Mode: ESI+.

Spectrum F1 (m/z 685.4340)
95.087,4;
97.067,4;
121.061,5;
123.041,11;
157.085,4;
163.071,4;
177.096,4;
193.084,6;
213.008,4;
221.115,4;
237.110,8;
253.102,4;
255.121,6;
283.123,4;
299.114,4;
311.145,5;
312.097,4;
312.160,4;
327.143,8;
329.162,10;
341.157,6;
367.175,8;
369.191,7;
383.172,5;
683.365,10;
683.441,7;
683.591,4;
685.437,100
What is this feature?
Composition C42H63NaO4P+; not identified further. Another ion of the same compound would help confirm this. Retention 8.1 min.

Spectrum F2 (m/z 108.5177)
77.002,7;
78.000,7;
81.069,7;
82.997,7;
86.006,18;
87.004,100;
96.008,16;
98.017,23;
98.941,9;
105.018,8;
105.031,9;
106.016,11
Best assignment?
No confident formula. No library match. Retention 8.1 min.

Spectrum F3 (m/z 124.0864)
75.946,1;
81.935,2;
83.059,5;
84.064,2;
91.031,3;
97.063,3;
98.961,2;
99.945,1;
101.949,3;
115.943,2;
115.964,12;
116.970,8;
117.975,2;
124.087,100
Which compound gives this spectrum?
Composition C6H10N3+; not identified further. A better scan would help confirm this. Retention 8.1 min.

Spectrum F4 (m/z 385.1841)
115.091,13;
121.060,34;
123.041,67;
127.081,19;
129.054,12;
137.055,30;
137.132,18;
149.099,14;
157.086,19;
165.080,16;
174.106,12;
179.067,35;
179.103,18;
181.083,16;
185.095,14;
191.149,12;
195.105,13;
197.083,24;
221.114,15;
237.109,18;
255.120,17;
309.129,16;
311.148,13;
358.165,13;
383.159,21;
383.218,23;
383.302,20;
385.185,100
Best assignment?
Best ion formula, uncertain: C19H29O8+. A better scan would help confirm this. Much of the strong signal is not assigned to this ion. Retention 8.0 min.

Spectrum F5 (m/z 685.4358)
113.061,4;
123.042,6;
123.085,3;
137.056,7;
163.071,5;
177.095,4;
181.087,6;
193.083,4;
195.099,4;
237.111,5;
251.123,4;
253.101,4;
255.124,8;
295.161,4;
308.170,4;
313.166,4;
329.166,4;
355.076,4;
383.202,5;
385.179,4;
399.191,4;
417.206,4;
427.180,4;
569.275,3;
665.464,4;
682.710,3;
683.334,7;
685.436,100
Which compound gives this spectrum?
Composition C42H63NaO4P+; not identified further. Another ion of the same compound would help confirm this. Retention 8.1 min.

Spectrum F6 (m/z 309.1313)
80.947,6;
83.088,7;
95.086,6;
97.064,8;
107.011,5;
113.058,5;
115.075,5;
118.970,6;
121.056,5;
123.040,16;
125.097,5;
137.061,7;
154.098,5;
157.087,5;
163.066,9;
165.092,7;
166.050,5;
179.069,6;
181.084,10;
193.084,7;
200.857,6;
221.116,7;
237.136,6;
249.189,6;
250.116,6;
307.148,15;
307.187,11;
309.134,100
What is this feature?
By mass alone: 157.087 C8H13O3+, 125.097 C8H13O+, 95.086 C7H11+. No confident formula. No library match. Retention 8.1 min.

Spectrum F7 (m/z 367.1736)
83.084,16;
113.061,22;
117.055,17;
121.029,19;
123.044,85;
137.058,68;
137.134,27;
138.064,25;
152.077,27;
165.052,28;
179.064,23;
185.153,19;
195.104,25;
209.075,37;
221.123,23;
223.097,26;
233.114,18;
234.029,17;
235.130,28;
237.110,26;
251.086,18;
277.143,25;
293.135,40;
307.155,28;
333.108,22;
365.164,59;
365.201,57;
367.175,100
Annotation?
Best ion formula, uncertain: C17H28NaO7+. This spectrum alone may not be enough to confirm it. Retention 8.2 min.

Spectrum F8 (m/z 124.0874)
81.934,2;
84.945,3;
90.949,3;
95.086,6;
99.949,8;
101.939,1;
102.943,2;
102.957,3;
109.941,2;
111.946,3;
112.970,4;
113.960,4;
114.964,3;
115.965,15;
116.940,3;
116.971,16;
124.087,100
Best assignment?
Composition C6H10N3+; not identified further. A better scan would help confirm this. Retention 8.1 min.

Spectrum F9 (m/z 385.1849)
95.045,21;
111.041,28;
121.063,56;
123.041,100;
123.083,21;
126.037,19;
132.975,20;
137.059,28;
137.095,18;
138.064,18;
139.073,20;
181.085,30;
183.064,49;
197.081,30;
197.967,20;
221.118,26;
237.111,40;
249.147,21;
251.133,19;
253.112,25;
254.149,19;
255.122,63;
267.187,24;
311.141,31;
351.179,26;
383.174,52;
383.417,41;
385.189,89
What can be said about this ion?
Best ion formula, uncertain: C19H29O8+. Much of the strong signal is not assigned to this ion. Retention 8.1 min.

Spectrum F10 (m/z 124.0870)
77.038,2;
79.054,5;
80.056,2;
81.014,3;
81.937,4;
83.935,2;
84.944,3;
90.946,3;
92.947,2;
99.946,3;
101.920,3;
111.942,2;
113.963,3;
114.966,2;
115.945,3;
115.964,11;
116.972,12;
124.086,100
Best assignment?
Composition C6H10N3+; not identified further. A better scan would help confirm this. Retention 8.2 min.

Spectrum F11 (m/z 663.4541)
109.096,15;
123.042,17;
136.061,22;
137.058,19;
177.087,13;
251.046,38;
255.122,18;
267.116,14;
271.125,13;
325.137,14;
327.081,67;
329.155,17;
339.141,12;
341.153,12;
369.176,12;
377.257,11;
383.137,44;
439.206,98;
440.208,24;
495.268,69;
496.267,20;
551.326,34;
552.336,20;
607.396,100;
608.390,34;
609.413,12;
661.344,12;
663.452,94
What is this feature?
C42H64O4P+; most likely C42H63O4P as [M+H]+. No structure assigned. Retention 8.1 min.

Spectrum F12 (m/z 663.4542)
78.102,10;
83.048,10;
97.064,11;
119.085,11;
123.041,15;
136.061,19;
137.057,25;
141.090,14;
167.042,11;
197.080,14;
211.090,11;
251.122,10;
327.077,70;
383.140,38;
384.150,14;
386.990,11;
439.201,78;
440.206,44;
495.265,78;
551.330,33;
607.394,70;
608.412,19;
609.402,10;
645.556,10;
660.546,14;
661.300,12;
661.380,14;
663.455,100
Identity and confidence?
Tentatively Tris(2,4-di-tert-butylphenyl)phosphate, CC(C)(C)c1ccc(OP(=O)(Oc2ccc(C(C)(C)C)cc2C(C)(C)C)Oc2ccc(C(C)(C)C)cc2C(C)(C)C)c(C(C)(C)C)c1 or a related isomer (C42H63O4P, [M+H]+). Retention 8.1 min.

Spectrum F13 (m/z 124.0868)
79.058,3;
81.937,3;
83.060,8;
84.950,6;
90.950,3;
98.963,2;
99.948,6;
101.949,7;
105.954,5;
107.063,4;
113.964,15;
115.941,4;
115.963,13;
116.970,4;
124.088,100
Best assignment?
Composition C6H10N3+; not identified further. A better scan would help confirm this. Retention 8.1 min.

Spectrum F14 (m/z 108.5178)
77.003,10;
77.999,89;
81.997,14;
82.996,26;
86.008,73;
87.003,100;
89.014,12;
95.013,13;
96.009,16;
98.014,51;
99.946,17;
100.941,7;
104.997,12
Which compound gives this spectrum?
No confident formula. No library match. Retention 8.1 min.

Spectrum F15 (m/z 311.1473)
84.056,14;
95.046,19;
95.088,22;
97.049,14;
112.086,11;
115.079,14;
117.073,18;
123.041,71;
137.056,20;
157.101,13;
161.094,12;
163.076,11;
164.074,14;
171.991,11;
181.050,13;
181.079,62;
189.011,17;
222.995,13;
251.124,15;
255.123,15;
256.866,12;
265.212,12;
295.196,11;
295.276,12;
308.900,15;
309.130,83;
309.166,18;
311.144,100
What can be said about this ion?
By mass alone: 157.101 C12H13+, 112.086 C5H10N3+. No confident formula. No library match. Retention 8.2 min.

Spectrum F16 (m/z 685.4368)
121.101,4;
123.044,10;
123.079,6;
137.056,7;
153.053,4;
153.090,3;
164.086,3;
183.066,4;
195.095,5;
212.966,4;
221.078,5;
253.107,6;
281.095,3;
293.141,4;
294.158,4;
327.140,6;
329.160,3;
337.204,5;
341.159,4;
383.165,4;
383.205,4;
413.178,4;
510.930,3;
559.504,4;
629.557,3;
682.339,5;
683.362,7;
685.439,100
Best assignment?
Composition C42H63NaO4P+; not identified further. Another ion of the same compound would help confirm this. Retention 8.1 min.

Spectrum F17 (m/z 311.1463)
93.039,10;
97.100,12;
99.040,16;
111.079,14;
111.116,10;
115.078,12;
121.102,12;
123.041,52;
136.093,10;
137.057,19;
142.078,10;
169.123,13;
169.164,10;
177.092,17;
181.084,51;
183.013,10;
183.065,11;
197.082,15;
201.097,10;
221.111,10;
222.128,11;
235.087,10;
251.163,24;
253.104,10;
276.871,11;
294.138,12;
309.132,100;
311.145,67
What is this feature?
By mass alone: 169.123 C10H17O2+, 121.102 C9H13+. No confident formula. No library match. Retention 8.1 min.

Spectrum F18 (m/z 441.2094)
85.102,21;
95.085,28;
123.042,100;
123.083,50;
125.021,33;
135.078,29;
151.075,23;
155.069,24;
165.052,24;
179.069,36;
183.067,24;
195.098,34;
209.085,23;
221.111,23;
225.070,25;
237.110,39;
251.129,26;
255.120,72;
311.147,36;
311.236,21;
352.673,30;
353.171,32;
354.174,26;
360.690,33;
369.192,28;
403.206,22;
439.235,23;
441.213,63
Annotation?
By mass alone: 95.085 C7H11+, 85.102 C6H13+. No confident formula. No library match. Retention 8.2 min.

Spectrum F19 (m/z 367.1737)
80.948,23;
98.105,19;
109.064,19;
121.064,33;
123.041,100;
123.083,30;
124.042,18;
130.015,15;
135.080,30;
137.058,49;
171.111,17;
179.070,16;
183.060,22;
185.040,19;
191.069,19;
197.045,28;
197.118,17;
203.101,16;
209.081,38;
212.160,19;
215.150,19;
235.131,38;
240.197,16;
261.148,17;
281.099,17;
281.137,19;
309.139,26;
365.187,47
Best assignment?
Precursor loses C5H8O4 to 235.131. No confident formula. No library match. Retention 8.1 min.

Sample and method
Mass spectrometer: maXis
Run type: blank
Method: maXis
Project: UCSF E lenta cultures of 30 isolates
